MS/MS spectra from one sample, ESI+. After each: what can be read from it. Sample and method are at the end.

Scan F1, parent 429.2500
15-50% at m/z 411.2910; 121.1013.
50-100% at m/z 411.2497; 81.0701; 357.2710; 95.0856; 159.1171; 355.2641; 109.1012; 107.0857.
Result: Small ions: 159.1171 C12H15+, 121.1013 C9H13+, 109.1012 C8H13+, 107.0857 C8H11+, 95.0856 C7H11+, 81.0701 C6H9+. Retention time: 3.8 min.

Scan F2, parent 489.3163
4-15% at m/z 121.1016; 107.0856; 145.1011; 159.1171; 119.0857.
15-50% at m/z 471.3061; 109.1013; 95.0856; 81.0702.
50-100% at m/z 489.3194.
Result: C27H46NaO6+; most likely C27H46O6 as [M+Na]+. No structure assigned. (p = 0.76). Retention time: 3.8 min.
Annotated peaks: 489.3194 = C27H46NaO6+ (precursor); 471.3061 = C27H44NaO5+ loss of H2O; 159.1171 = C12H15+; 145.1011 = C11H13+; 121.1016 = C9H13+; 119.0857 = C9H11+; 109.1013 = C8H13+; 107.0856 = C8H11+; 95.0856 = C7H11+; 81.0702 = C6H9+

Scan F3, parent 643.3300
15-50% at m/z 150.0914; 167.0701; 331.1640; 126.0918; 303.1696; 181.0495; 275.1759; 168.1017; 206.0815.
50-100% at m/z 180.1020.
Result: Small ions: 126.0918 C7H12NO+. Retention time: 3.8 min.

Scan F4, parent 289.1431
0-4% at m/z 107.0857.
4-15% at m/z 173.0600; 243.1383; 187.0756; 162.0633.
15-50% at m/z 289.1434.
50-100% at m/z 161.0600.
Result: [M+H]+ of C17H20O4; best candidate, uncertain: CC1(C(=O)O)CCCC2(C)c3ccc(O)cc3C(=O)CC12. Class: Prenol lipids. (p = 0.65). Retention time: 3.8 min.
Candidates for C17H20O4 [M+H]+, with the chance of each: 65% CC1(C(=O)O)CCCC2(C)c3ccc(O)cc3C(=O)CC12; 3% CC1(C(=O)O)CCCC2(C)c3cc(O)ccc3C(=O)CC12 (in silico); 32% other
Annotated peaks: 289.1434 = C17H21O4+ (precursor); 243.1383 = C16H19O2+ loss of CH2O2; 187.0756 = C12H11O2+; 173.0600 = C11H9O2+; 161.0600 = C10H9O2+

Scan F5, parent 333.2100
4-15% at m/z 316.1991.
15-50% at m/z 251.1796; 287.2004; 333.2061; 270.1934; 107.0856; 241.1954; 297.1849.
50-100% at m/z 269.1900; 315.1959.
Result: Small ions: 107.0856 C8H11+. Retention time: 3.8 min.

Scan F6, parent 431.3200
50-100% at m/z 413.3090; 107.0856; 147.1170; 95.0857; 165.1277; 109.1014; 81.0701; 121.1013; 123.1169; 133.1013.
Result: Precursor loses H2O to 413.3090. Small ions: 147.1170 C11H15+, 133.1013 C10H13+, 123.1169 C9H15+, 121.1013 C9H13+, 109.1014 C8H13+, 107.0856 C8H11+, 95.0857 C7H11+, 81.0701 C6H9+. Formula candidates: C24H47O4S+ (score 0.24, explains 95%). Retention time: 3.8 min.

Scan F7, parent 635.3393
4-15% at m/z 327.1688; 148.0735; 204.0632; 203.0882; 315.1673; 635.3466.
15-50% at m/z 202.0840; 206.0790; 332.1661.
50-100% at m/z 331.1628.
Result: C33H48N4NaO7+; most likely C33H48N4O7 as [M+Na]+. No structure assigned. Class: Tetrapyrroles and derivatives. Another ion of the same compound would help confirm this. (p = 0.77). Retention time: 3.8 min.
Annotated peaks: 635.3466 = C33H48N4NaO7+ (precursor); 206.0790 = C9H13NNaO3+; 204.0632 = C9H11NNaO3+; 202.0840 = C10H13NNaO2+; 148.0735 = C7H11NNaO+

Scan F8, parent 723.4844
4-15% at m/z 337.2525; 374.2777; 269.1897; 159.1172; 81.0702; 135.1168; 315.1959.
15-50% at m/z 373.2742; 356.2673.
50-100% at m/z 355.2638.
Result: Small ions: 159.1172 C12H15+, 135.1168 C10H15+, 81.0702 C6H9+. Retention time: 3.8 min.

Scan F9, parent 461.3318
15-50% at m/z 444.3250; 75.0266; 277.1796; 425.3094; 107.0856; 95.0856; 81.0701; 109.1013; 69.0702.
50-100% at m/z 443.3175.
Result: Precursor loses 2 H2O to 425.3094. Small ions: 109.1013 C8H13+, 107.0856 C8H11+, 95.0856 C7H11+, 81.0701 C6H9+, 69.0702 C5H9+. Retention time: 3.8 min.

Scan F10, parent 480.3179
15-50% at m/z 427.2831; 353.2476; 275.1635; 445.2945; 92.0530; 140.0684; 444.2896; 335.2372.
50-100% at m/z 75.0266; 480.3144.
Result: No annotation. Retention time: 3.8 min.

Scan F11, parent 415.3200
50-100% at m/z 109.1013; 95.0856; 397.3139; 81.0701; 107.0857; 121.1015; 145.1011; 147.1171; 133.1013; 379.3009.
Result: Precursor loses 2 H2O to 379.3009. Small ions: 147.1171 C11H15+, 145.1011 C11H13+, 133.1013 C10H13+, 121.1015 C9H13+, 109.1013 C8H13+, 107.0857 C8H11+, 95.0856 C7H11+, 81.0701 C6H9+. Retention time: 3.8 min.

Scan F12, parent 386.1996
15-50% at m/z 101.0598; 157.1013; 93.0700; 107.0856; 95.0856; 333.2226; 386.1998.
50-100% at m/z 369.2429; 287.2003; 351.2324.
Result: Small ions: 157.1013 C12H13+, 107.0856 C8H11+, 95.0856 C7H11+, 93.0700 C7H9+. Retention time: 3.8 min.

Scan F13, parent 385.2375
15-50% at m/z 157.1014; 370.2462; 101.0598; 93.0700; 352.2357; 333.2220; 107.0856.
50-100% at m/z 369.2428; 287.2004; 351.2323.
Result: Ion formula probably C24H33O4+. (p = 0.87). Retention time: 3.8 min.
Annotated peaks: 287.2004 = C19H27O2+ loss of C5H6O2; 157.1014 = C12H13+; 107.0856 = C8H11+; 101.0598 = C5H9O2+; 93.0700 = C7H9+

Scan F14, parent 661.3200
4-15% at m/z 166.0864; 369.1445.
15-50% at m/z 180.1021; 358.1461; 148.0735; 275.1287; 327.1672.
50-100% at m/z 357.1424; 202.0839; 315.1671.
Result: Ion formula probably C34H46N4NaO8+. Class: Tetrapyrroles and derivatives. (p = 0.70). Retention time: 3.8 min.
Annotated peaks: 202.0839 = C10H13NNaO2+; 180.1021 = C10H14NO2+; 166.0864 = C9H12NO2+; 148.0735 = C7H11NNaO+

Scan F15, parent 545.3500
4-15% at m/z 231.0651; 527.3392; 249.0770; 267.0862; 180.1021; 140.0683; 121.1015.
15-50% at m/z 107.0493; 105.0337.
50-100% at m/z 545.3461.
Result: Ion formula probably C32H49O7+. This scan alone may not settle the call. (p = 0.73). Retention time: 3.9 min.
Annotated peaks: 545.3461 = C32H49O7+ (precursor); 527.3392 = C32H47O6+ loss of H2O; 267.0862 = C13H15O6+; 249.0770 = C13H13O5+; 231.0651 = C13H11O4+; 121.1015 = C9H13+; 107.0493 = C7H7O+; 105.0337 = C7H5O+

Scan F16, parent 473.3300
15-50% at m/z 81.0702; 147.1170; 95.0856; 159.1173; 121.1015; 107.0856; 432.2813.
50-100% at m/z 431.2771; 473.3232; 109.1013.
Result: Small ions: 159.1173 C12H15+, 147.1170 C11H15+, 121.1015 C9H13+, 109.1013 C8H13+, 107.0856 C8H11+, 95.0856 C7H11+, 81.0702 C6H9+. Retention time: 3.9 min.

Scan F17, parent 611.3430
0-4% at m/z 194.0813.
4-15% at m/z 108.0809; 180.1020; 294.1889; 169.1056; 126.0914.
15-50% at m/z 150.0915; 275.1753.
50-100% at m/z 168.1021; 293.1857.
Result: Ion formula probably C33H47N4O7+. Class: Tetrapyrroles and derivatives. (p = 0.85). Retention time: 3.9 min.
Annotated peaks: 293.1857 = C16H25N2O3+; 275.1753 = C16H23N2O2+; 180.1020 = C10H14NO2+; 168.1021 = C9H14NO2+; 150.0915 = C9H12NO+; 126.0914 = C7H12NO+; 108.0809 = C7H10N+

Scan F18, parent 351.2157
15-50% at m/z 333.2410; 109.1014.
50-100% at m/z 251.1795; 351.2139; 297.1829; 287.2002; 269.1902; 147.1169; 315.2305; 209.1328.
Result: Precursor loses 3 H2O to 297.1829, CH2O2 + H2O to 287.2002. Small ions: 147.1169 C11H15+, 109.1014 C8H13+. Retention time: 3.9 min.

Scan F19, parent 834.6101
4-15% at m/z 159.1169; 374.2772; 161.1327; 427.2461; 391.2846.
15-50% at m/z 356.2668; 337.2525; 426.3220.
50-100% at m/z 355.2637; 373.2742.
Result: Ion formula probably C48H84NO10+. (p = 0.62). Retention time: 3.9 min.
Annotated peaks: 427.2461 = C26H35O5+; 426.3220 = C24H44NO5+; 391.2846 = C24H39O4+; 373.2742 = C24H37O3+; 355.2637 = C24H35O2+; 337.2525 = C24H33O+; 161.1327 = C12H17+; 159.1169 = C12H15+

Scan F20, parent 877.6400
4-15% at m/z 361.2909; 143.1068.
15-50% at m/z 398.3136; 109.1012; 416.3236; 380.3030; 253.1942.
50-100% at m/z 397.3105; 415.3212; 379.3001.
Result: Small ions: 109.1012 C8H13+. Retention time: 3.9 min.

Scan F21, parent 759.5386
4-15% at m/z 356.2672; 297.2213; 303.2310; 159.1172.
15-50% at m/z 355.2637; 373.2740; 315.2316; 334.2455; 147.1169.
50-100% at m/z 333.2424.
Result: Small ions: 159.1172 C12H15+, 147.1169 C11H15+. Retention time: 3.9 min.

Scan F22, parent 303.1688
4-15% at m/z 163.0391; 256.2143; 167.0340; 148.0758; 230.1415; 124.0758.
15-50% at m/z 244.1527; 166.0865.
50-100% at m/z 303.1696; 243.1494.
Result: [M+H]+ of C17H22N2O3; a weak lead is CCC1=C(C)C(=O)NC1=Cc1[nH]c(C)c(CCC(=O)O)c1C or something close to it. Class: Tetrapyrroles and derivatives. (p = 0.51). Retention time: 3.9 min.
Candidates for C17H22N2O3 [M+H]+, with the chance of each: 29% CCC1=C(C)C(=O)NC1=Cc1[nH]c(C)c(CCC(=O)O)c1C; 5% CCC1=C(CC)C(=Cc2[nH]cc(CCC(=O)O)c2C)NC1=O; 4% CCC1=C(C)C(=O)NC1=Cc1cc(C)c(CCCC(=O)O)[nH]1; 62% other
Annotated peaks: 303.1696 = C17H23N2O3+ (precursor); 243.1494 = C15H19N2O+ loss of C2H4O2; 166.0865 = C9H12NO2+; 163.0391 = C9H7O3+; 148.0758 = C9H10NO+; 124.0758 = C7H10NO+

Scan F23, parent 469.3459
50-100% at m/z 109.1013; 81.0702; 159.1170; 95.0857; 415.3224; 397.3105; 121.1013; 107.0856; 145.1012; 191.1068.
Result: Formula candidates: C26H49N2O3S+ (score 0.52, explains 95%). Assuming C26H49N2O3S+: assigned ions: 415.3224 C24H47O3S+, 191.1068 C12H15O2+, 159.1170 C12H15+, 145.1012 C11H13+, 121.1013 C9H13+, 109.1013 C8H13+, 107.0856 C8H11+, 95.0857 C7H11+, 81.0702 C6H9+. Retention time: 3.9 min.

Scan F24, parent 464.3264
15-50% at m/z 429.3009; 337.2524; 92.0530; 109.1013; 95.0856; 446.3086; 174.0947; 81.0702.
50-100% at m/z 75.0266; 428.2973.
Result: Small ions: 109.1013 C8H13+, 95.0856 C7H11+, 81.0702 C6H9+. Retention time: 4.0 min.

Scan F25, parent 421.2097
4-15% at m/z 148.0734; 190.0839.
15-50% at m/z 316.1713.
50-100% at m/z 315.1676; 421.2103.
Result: C23H30N2NaO4+; most likely C23H30N2O4 as [M+Na]+. No structure assigned. (p = 0.75). Retention time: 4.0 min.
Annotated peaks: 421.2103 = C23H30N2NaO4+ (precursor); 315.1676 = C16H24N2NaO3+; 190.0839 = C9H13NNaO2+; 148.0734 = C7H11NNaO+

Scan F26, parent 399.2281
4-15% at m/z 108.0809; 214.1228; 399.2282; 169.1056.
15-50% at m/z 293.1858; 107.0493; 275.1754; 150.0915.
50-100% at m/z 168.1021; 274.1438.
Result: C23H31N2O4+; most likely C23H30N2O4 as [M+H]+. No structure assigned. (p = 0.84). Retention time: 4.0 min.
Annotated peaks: 399.2282 = C23H31N2O4+ (precursor); 293.1858 = C16H25N2O3+; 275.1754 = C16H23N2O2+; 274.1438 = C16H20NO3+; 214.1228 = C14H16NO+; 168.1021 = C9H14NO2+; 150.0915 = C9H12NO+; 108.0809 = C7H10N+; 107.0493 = C7H7O+

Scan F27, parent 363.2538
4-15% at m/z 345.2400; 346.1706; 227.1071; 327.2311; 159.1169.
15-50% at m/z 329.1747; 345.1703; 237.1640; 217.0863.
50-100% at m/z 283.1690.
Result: C22H35O4+; most likely C22H34O4 as [M+H]+. No structure assigned. Some main peaks are unassigned, so the spectrum may be mixed. Retention time: 4.0 min.

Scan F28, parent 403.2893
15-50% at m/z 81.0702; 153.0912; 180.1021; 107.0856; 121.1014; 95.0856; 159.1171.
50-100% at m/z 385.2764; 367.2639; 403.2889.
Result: Small ions: 159.1171 C12H15+, 121.1014 C9H13+, 107.0856 C8H11+, 95.0856 C7H11+, 81.0702 C6H9+. Retention time: 4.0 min.

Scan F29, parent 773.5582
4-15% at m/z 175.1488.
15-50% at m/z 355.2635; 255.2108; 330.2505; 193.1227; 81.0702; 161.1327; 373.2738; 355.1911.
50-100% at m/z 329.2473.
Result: Small ions: 161.1327 C12H17+, 81.0702 C6H9+. Retention time: 4.0 min.

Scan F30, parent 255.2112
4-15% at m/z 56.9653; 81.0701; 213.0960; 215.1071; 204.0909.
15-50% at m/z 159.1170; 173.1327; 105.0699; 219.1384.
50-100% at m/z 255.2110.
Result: Ion formula probably C19H27+. Retention time: 4.0 min.

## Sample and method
Organism: Rattus norvegicus
MS platform: Q Exactive
Run details: material: feces
Study: ONR RatStudy
Accession: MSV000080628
